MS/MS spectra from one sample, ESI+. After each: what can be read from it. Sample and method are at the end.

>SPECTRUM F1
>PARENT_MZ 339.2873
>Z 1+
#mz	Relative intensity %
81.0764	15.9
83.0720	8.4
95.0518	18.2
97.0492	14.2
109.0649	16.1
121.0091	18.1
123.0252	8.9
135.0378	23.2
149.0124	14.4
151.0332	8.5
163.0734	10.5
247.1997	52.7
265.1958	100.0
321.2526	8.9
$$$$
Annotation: Composition C21H39O3+; not identified further. This scan alone may not settle the call. Much of the strong signal is not assigned to this ion. It comes off at 23.1 min.

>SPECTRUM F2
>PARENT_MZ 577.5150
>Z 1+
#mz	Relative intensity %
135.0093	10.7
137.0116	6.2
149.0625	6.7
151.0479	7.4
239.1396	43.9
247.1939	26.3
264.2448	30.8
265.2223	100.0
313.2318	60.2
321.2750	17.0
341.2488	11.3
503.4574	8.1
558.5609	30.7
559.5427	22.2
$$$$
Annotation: Composition C37H69O4+; not identified further. This scan alone may not settle the call. It comes off at 23.2 min.

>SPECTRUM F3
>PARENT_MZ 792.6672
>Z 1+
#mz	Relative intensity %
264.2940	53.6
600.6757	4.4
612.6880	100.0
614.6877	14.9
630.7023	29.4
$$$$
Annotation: Composition C48H90NO7+; not identified further. This scan alone may not settle the call. Much of the strong signal is not assigned to this ion. It comes off at 23.3 min.

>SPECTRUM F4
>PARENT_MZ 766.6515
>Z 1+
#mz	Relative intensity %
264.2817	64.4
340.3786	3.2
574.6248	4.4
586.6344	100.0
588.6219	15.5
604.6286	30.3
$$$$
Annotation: Composition C46H88NO7+; not identified further. This scan alone may not settle the call. It comes off at 23.3 min.

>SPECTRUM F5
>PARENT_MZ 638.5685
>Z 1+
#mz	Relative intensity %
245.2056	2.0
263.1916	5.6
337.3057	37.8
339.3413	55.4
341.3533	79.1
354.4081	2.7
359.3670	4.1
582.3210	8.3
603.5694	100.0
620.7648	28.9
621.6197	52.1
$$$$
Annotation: Best ion formula, uncertain: C39H76NO5+. This scan alone may not settle the call. Much of the strong signal is not assigned to this ion. It comes off at 23.3 min.

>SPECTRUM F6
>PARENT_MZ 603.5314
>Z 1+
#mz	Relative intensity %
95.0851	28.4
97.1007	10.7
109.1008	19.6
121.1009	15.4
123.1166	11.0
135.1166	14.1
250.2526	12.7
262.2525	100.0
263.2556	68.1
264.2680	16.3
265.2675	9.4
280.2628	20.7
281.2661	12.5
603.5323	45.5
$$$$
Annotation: Best ion formula, uncertain: C39H71O4+. This scan alone may not settle the call. Much of the strong signal is not assigned to this ion. It comes off at 23.4 min.

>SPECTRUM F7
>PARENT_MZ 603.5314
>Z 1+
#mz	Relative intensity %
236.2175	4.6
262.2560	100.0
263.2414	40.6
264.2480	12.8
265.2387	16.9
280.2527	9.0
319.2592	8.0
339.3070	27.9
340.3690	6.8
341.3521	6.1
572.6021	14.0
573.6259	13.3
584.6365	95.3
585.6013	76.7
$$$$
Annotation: Best ion formula, uncertain: C39H71O4+. Much of the strong signal is not assigned to this ion. It comes off at 23.4 min.

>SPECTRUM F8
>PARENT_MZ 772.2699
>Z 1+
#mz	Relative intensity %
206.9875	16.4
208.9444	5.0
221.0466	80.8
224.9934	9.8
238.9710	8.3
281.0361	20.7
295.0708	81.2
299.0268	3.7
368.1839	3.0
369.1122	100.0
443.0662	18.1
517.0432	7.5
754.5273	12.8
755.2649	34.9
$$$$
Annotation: Likely siloxane background ion. This scan alone may not settle the call. (p = 0.93). It comes off at 23.7 min.

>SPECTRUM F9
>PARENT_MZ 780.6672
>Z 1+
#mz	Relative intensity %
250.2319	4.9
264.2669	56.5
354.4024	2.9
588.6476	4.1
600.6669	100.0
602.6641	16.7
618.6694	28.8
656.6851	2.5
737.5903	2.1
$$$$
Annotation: Best ion formula, uncertain: C47H90NO7+. It comes off at 23.8 min.

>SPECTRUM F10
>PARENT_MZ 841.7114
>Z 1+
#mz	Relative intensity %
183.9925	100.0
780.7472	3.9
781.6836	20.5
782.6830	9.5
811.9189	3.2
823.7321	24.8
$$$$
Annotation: Composition C49H98N2O6P+; not identified further. This scan alone may not settle the call. It comes off at 24.0 min.

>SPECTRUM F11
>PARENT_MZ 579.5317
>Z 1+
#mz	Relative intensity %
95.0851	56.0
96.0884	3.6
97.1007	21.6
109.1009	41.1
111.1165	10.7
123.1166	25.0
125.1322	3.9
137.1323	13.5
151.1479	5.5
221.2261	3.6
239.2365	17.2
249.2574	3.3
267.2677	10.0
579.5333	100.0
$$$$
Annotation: Best ion formula, uncertain: C37H71O4+. It comes off at 24.0 min.

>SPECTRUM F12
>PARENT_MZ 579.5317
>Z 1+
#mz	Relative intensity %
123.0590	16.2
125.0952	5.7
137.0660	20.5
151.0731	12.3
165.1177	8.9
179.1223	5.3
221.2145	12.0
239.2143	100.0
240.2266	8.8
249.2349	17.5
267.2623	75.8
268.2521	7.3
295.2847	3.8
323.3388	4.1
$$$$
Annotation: Composition C37H71O4+; not identified further. This scan alone may not settle the call. It comes off at 24.0 min.

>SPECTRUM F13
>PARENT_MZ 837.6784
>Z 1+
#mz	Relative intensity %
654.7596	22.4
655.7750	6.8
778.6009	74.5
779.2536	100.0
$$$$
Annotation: Composition C47H95N2NaO6P+; not identified further. This scan alone may not settle the call. Much of the strong signal is not assigned to this ion. It comes off at 24.0 min.

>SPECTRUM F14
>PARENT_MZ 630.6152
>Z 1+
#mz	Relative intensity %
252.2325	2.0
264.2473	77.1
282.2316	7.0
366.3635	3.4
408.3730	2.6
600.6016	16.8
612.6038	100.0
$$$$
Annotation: Composition C42H80NO2+; not identified further. This scan alone may not settle the call. It comes off at 24.2 min.

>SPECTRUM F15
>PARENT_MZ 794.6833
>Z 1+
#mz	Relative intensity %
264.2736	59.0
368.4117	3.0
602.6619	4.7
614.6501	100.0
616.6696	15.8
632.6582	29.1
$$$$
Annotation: Best ion formula, uncertain: C48H92NO7+. This scan alone may not settle the call. It comes off at 24.2 min.

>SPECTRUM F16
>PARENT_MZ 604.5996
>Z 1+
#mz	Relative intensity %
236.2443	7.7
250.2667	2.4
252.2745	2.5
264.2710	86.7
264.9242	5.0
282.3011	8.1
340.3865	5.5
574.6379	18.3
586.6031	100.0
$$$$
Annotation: Best ion formula, uncertain: C40H78NO2+. Much of the strong signal is not assigned to this ion. It comes off at 24.3 min.

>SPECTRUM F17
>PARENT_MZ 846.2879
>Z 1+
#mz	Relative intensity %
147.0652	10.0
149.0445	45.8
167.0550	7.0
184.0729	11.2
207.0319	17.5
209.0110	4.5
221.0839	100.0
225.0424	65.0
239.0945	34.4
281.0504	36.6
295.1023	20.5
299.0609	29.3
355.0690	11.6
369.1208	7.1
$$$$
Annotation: Small ions: 149.0445 C5H9O5+, 147.0652 C6H11O4+. It comes off at 24.3 min.

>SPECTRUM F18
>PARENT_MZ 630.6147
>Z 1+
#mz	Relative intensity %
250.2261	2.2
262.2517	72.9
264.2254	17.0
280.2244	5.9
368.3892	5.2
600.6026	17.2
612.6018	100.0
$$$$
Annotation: Best ion formula, uncertain: C42H80NO2+. This scan alone may not settle the call. It comes off at 24.4 min.

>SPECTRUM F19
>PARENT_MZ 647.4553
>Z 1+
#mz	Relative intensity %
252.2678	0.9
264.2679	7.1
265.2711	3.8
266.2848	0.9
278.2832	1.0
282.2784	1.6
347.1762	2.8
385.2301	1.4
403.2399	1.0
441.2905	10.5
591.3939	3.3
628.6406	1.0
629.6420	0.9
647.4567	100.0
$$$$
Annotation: Likely formula C42H63O3P ([M+H]+, ion C42H64O3P+). (p = 0.85). It comes off at 24.6 min.
Chance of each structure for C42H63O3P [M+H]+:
- Irgafos 168, CC(C)(C)c1ccc(OP(Oc2ccc(C(C)(C)C)cc2C(C)(C)C)Oc2ccc(C(C)(C)C)cc2C(C)(C)C)c(C(C)(C)C)c1 0.30
- tris(3,5-ditert-butylphenyl) phosphite, CC(C)(C)c1cc(OP(Oc2cc(C(C)(C)C)cc(C(C)(C)C)c2)Oc2cc(C(C)(C)C)cc(C(C)(C)C)c2)cc(C(C)(C)C)c1 0.04
- none of these 0.66

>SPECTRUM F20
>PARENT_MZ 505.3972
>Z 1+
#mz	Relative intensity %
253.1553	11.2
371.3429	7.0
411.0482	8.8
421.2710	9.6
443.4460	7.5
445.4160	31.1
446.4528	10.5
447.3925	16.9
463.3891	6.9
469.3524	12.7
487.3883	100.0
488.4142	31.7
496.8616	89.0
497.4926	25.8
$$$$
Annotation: Best ion formula, uncertain: C30H53N2O4+. It comes off at 24.8 min.

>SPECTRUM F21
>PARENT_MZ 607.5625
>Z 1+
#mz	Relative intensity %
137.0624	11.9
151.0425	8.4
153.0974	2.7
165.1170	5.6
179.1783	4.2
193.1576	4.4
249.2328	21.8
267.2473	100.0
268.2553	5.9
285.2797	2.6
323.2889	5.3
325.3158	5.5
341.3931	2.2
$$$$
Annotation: Composition C39H75O4+; not identified further. This scan alone may not settle the call. It comes off at 24.8 min.

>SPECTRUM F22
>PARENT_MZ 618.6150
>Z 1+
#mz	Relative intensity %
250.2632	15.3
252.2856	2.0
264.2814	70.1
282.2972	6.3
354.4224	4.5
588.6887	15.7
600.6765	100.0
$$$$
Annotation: Composition C41H80NO2+; not identified further. This scan alone may not settle the call. Much of the strong signal is not assigned to this ion. It comes off at 24.8 min.

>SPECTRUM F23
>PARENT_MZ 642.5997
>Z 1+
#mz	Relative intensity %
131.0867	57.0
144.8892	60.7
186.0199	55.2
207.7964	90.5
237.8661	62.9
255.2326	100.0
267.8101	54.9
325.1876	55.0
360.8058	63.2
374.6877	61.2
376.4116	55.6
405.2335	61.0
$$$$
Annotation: Best ion formula, uncertain: C39H80NO5+. This scan alone may not settle the call. It comes off at 24.9 min.

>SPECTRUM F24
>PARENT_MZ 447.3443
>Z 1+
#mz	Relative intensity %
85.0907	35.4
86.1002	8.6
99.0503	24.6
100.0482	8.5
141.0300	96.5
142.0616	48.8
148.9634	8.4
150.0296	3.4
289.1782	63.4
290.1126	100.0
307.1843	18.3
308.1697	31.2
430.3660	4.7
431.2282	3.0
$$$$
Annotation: Likely formula C28H46O4 ([M+H]+, ion C28H47O4+). Much of the strong signal is not assigned to this ion. It comes off at 24.9 min.

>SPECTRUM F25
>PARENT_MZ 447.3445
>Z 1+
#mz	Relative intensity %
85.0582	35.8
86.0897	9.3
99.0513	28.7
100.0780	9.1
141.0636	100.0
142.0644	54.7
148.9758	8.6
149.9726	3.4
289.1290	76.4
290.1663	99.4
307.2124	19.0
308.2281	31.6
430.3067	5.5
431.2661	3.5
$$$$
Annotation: Best ion formula, uncertain: C28H47O4+. This scan alone may not settle the call. Much of the strong signal is not assigned to this ion. It comes off at 25.0 min.

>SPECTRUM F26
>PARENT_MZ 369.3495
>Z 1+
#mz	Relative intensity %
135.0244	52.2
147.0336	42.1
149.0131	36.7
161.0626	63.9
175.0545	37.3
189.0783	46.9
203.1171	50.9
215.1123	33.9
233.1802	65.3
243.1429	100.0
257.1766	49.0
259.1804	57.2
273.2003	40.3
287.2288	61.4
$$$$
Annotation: Composition C27H45+; not identified further. This scan alone may not settle the call. Much of the strong signal is not assigned to this ion. It comes off at 25.1 min.

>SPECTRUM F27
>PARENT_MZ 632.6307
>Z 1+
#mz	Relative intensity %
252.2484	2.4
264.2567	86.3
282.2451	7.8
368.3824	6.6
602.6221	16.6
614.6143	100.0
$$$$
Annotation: Composition C42H82NO2+; not identified further. This scan alone may not settle the call. It comes off at 25.1 min.

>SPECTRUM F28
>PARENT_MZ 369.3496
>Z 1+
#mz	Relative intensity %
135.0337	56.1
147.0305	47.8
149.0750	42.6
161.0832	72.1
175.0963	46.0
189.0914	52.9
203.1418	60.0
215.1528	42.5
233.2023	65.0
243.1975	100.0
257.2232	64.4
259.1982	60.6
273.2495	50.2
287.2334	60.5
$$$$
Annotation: Best ion formula, uncertain: C27H45+. This scan alone may not settle the call. Much of the strong signal is not assigned to this ion. It comes off at 25.2 min.

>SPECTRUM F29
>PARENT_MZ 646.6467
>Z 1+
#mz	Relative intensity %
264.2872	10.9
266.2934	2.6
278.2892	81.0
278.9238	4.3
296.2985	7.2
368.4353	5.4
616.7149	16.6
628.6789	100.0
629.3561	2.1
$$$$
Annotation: Composition C43H84NO2+; not identified further. This scan alone may not settle the call. Much of the strong signal is not assigned to this ion. It comes off at 25.3 min.

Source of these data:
Mass spectrometer: LTQ Velos ETD
Study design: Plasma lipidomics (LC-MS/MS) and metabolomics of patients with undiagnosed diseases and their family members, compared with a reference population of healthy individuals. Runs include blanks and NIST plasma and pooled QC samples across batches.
Run type: pooled QC
Method: LC-MS/MS lipidomics, positive mode
Title: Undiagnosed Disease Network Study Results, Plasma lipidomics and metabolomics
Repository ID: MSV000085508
